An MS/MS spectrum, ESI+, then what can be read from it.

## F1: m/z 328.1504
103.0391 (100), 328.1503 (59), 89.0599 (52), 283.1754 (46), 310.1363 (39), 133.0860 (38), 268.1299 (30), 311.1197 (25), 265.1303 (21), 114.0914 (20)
Losses from the precursor: C2H4O2 to 268.1299. Best ion formula, uncertain: C14H22N3O6+. This spectrum alone may not be enough to confirm it. Retention 160 s.

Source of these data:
Source given for the study: environmental samples
Instrument: Q Exactive
Study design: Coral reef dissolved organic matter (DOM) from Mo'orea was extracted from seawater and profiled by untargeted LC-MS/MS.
Method: Q Exactive LC-MS/MS, PPL extract
Material: seawater DOM (PPL extract)
Setting: coral reef, Mo'orea
Project: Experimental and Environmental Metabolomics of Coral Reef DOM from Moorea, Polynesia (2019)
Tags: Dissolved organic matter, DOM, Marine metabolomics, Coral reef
